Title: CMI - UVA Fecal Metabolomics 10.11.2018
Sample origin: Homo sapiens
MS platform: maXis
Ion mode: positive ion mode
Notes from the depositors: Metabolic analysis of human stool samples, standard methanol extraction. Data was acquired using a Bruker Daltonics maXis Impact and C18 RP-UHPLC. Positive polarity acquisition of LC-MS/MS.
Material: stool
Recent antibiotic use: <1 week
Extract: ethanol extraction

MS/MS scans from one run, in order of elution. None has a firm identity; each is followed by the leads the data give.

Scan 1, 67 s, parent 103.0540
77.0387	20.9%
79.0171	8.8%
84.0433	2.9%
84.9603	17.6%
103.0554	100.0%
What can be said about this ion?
Composition C8H7+; not identified further. May be an in-source fragment.

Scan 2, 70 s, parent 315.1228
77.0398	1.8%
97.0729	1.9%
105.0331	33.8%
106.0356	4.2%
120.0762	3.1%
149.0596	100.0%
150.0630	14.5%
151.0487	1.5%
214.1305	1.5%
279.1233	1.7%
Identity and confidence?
[M+H]+ of C18H18O5, probably Diethylene glycol dibenzoate, O=C(OCCOCCOC(=O)c1ccccc1)c1ccccc1. A better scan would help confirm this. Estimated probability 0.87.
Structure candidates for C18H18O5 [M+H]+, most likely first: Diethylene glycol dibenzoate, O=C(OCCOCCOC(=O)c1ccccc1)c1ccccc1 87% | none of these 13%

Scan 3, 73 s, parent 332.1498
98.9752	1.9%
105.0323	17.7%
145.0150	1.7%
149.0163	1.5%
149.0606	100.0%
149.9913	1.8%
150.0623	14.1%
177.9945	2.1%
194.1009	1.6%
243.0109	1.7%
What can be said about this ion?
[M+NH4]+ of C18H18O5: Diethylene glycol dibenzoate, O=C(OCCOCCOC(=O)c1ccccc1)c1ccccc1. A better scan would help confirm this. Estimated probability 0.91.
Structure candidates for C18H18O5 [M+NH4]+, most likely first: Diethylene glycol dibenzoate, O=C(OCCOCCOC(=O)c1ccccc1)c1ccccc1 91% | none of these 9%

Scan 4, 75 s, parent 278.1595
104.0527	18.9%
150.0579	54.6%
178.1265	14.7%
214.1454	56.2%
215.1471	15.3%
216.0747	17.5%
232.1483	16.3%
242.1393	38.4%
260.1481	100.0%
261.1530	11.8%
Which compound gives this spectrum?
Precursor loses H2O to 260.1481, 2 H2O to 242.1393. Ion formula probably C12H24NO6+. A better scan would help confirm this.

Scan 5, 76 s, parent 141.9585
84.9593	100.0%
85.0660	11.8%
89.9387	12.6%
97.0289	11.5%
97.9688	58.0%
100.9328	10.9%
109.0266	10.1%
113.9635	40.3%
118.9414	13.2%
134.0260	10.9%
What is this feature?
Likely inorganic or metal-containing ion. Estimated probability 0.80.

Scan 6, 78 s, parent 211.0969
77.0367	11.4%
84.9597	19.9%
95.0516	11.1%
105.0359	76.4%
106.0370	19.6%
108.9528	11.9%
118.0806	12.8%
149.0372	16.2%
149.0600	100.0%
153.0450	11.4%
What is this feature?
Composition C11H15O4+; not identified further. A better scan would help confirm this. Some main peaks are unassigned, so the spectrum may be mixed.

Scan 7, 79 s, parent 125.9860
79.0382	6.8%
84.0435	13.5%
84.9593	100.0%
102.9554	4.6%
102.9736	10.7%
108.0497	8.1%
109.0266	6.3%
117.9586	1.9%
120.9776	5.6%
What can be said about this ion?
Likely calcium adduct ion: CaC3H4NO2+. Estimated probability 0.65.

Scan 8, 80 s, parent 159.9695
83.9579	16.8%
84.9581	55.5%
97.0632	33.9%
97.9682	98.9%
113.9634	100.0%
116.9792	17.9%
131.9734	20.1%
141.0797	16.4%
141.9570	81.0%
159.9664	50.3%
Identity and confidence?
Precursor loses CO to 131.9734, CH2O2 to 113.9634.

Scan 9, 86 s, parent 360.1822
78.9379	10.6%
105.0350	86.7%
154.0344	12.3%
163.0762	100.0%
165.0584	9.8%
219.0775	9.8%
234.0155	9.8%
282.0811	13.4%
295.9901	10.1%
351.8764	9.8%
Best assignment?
Composition C20H26NO5+; not identified further. A better scan would help confirm this.

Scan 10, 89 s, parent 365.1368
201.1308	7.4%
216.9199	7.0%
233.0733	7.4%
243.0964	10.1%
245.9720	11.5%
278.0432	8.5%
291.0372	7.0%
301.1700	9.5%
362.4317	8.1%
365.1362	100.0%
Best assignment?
Composition C20H22NaO5+; not identified further. Another ion of the same compound would help confirm this.

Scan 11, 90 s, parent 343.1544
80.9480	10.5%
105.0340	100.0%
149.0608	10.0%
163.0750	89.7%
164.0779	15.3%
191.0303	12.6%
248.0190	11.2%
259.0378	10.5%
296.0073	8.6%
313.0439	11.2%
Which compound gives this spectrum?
Tentatively Di(propylene glycol) dibenzoate, CC(COCC(C)OC(=O)c1ccccc1)OC(=O)c1ccccc1 or a related isomer (C20H22O5, [M+H]+). Estimated probability 0.58.
Structure candidates for C20H22O5 [M+H]+, most likely first: Di(propylene glycol) dibenzoate, CC(COCC(C)OC(=O)c1ccccc1)OC(=O)c1ccccc1 42% | 2-(2-benzoyloxypropoxy)propyl benzoate, CC(COC(=O)c1ccccc1)OCC(C)OC(=O)c1ccccc1 24% | 3-(3-benzoyloxypropoxy)propyl benzoate, O=C(OCCCOCCCOC(=O)c1ccccc1)c1ccccc1 11% | none of these 23%

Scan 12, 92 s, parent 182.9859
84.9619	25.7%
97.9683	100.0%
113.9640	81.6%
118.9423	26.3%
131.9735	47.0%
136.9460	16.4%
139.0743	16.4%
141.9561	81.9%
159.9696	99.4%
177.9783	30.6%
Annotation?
Likely inorganic or metal-containing ion. Estimated probability 0.80.

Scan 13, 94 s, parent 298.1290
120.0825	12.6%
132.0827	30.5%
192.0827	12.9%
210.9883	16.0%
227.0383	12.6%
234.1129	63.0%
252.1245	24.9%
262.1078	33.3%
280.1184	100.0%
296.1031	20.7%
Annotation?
Precursor loses H2O to 280.1184, 2 H2O to 262.1078, CH2O2 to 252.1245, CH2O2 + H2O to 234.1129. Composition C14H20NO6+; not identified further.

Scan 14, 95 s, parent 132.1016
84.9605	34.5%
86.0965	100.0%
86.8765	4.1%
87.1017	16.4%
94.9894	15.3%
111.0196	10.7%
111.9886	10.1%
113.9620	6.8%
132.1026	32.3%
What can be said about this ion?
Precursor loses CH2O2 to 86.0965. Tentatively Leucine, CC(C)CC(N)C(=O)O or a related isomer (C6H13NO2, [M+H]+). A better scan would help confirm this. Estimated probability 0.52.
Structure candidates for C6H13NO2 [M+H]+, most likely first: Leucine, CC(C)CC(N)C(=O)O 52% | Isoleucine, CCC(C)C(N)C(=O)O 5% | none of these 43%

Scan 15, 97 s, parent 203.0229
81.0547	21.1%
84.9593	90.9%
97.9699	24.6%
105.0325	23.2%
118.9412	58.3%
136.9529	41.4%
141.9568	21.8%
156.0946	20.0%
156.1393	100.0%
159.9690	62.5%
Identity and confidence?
Not annotated.
